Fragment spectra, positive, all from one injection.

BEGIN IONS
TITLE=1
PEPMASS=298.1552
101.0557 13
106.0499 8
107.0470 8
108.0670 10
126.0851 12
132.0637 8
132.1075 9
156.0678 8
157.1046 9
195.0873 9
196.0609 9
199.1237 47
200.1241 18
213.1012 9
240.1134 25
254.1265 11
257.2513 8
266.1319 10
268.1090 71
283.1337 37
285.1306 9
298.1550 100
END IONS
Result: Best ion formula, uncertain: C17H20N3O2+. RT = 2.6 min

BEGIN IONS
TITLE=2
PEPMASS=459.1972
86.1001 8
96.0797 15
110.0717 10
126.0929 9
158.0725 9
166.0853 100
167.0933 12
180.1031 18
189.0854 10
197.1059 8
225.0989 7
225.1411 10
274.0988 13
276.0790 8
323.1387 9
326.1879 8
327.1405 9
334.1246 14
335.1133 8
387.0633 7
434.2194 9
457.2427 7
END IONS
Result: No annotation. RT = 2.7 min

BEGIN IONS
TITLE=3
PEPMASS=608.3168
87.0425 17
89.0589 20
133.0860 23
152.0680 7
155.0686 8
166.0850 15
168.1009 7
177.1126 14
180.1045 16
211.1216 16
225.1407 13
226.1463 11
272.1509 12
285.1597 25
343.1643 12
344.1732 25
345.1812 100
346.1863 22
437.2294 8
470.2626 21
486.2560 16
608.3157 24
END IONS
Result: Fragments with one fitting formula: 133.0860 C6H13O3+, 89.0589 C4H9O2+. RT = 2.7 min

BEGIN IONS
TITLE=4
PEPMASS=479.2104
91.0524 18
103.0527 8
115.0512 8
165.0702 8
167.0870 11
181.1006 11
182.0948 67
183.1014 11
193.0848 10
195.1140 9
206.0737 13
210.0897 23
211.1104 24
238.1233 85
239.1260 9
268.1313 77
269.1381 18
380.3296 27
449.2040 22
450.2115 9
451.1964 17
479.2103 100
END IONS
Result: Fragments with one fitting formula: 165.0702 C13H9+. RT = 3.0 min

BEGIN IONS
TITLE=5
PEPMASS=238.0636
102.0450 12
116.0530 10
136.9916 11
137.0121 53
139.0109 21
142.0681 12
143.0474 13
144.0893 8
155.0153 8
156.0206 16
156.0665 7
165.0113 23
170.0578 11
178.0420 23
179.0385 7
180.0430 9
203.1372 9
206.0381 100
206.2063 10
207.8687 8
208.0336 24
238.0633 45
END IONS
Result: Best ion formula, uncertain: C12H13ClNO2+. This spectrum alone may not be enough to confirm it. RT = 3.1 min

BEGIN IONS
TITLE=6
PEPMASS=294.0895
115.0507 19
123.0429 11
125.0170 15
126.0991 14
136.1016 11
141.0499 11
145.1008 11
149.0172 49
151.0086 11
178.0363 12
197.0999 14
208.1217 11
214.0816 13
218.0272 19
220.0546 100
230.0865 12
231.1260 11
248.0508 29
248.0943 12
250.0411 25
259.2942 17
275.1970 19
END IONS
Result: Fragments with one fitting formula: 145.1008 C11H13+. RT = 3.1 min

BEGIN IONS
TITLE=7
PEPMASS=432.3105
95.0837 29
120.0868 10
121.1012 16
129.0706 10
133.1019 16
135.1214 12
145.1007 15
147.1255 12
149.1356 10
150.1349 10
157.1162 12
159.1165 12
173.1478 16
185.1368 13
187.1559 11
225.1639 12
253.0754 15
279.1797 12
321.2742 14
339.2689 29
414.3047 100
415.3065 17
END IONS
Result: The ion is C26H42NO4+. RT = 3.4 min

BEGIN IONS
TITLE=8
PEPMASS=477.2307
95.0823 5
106.0476 4
133.0977 5 C5H13N2O2+
147.0906 5 C9H11N2+
159.0812 4
175.1467 5 C13H19+
191.1660 5
209.1239 7
210.1304 28
211.1161 8
211.1329 9
235.1505 5
253.0950 4
266.1543 100 C18H20NO+
267.1636 6
293.0978 5
393.3345 4
462.3272 7
463.1682 4
474.2463 5
475.2613 5
477.2308 12 C29H34ClN2O2+ (precursor)
END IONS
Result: [M+H]+ of C29H33ClN2O2; best candidate, uncertain: Loperamide, CN(C)C(=O)C(CCN1CCC(O)(c2ccc(Cl)cc2)CC1)(c1ccccc1)c1ccccc1. Likely class: Benzene and substituted derivatives. (p = 0.56). RT = 3.5 min.
Structure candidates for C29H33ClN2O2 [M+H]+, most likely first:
- Loperamide, CN(C)C(=O)C(CCN1CCC(O)(c2ccc(Cl)cc2)CC1)(c1ccccc1)c1ccccc1: 0.56
- something else: 0.44

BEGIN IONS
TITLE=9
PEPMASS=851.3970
110.0709 3
120.0903 3
158.0975 3
175.0972 4
188.1051 2
204.0430 3
242.1987 3
324.2777 3
329.1617 3
337.2578 3
339.1883 3
404.2008 3
405.9770 3
416.1924 3
437.1922 100 C24H30NaO6+
437.2866 3
438.1938 31
439.2050 11 C33H27O+
552.7362 3
608.1474 3
644.2780 3
661.6235 2
END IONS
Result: [2M+Na]+ of C24H30O6; a weak lead is Dimethyldibenzylidene sorbitol, Cc1ccc(C2OC3COC(c4ccc(C)c(C)c4)OC3C(C(O)CO)O2)cc1C or something close to it. Another ion of the same compound would help confirm this. (p = 0.66). RT = 4.1 min

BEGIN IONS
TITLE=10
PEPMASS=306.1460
181.0818 8
187.0751 6 C12H11O2+
193.0652 6 C14H9O+
194.0860 6
209.1142 7
216.1155 10
217.1252 28
225.1338 7
231.1256 11 C14H17NO2+•
235.1236 16
246.1257 38 C16H17NNa+
247.1593 7
265.1331 39
266.1369 6
267.1319 23
267.1862 7
274.1434 10
276.1364 100 C17H19NNaO+
283.1451 13
288.1357 21 C18H19NNaO+
288.1988 7
306.1464 52 C18H21NNaO2+ (precursor)
END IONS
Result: Best ion formula, uncertain: C18H21NNaO2+. (p = 0.57). RT = 4.4 min

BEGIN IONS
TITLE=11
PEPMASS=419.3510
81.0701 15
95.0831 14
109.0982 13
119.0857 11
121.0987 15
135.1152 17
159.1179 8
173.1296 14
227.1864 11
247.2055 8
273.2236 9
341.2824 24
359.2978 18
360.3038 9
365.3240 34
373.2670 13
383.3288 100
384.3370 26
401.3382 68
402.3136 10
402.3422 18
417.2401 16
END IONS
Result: The ion is C27H47O3+. RT = 5.1 min

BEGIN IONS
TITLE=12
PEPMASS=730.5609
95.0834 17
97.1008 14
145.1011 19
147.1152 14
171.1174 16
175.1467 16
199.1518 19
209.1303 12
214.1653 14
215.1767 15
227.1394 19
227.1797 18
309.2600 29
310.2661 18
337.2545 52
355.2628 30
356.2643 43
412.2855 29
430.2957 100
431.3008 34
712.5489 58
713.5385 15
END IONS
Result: The ion is C44H76NO7+. This scan alone may not settle the call. RT = 7.6 min

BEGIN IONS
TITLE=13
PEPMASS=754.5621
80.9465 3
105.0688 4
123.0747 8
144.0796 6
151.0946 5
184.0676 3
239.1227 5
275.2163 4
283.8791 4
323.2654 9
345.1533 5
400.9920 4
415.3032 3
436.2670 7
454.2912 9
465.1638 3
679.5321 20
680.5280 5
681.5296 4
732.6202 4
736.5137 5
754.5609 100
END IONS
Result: Best ion formula, uncertain: C44H77NNaO7+. Another ion of the same compound would help confirm this. RT = 7.9 min

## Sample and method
Organism: Homo sapiens
Acquired on: maXis
Material: feces
Clinical group: liver cirrhosis
Extract: methanol-water (1:1)
Method: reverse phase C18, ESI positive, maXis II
Data set: twin study
